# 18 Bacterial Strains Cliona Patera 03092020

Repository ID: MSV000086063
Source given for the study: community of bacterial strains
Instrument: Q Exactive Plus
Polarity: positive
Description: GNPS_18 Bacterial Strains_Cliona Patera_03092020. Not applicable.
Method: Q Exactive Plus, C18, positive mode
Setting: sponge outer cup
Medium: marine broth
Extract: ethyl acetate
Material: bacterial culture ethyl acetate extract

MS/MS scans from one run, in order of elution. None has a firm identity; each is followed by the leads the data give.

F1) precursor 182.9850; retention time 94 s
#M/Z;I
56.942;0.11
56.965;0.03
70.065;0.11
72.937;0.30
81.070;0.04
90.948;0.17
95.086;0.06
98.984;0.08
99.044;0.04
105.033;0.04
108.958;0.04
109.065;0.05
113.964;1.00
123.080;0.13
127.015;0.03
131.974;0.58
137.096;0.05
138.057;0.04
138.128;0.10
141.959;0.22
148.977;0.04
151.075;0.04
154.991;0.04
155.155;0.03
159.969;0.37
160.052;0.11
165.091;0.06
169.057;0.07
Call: Likely inorganic or metal-containing ion. This scan alone may not settle the call. Estimated probability 0.78.

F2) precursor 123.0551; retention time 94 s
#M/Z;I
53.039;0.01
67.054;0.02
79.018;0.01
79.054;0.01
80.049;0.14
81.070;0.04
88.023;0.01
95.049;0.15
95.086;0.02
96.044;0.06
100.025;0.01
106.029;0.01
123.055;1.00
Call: Ion formula C6H7N2O+; adduct and structure open. Estimated probability 1.00.

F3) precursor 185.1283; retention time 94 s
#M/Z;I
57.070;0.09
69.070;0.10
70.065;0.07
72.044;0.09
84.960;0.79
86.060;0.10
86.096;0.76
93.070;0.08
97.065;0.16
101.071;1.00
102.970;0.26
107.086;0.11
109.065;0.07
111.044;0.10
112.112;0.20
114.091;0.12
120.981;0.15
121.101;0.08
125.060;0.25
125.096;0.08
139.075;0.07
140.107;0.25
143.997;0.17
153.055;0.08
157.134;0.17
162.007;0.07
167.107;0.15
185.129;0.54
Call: Tentative composition C9H17N2O2+. Likely class: Carboxylic acids and derivatives. Estimated probability 0.79.
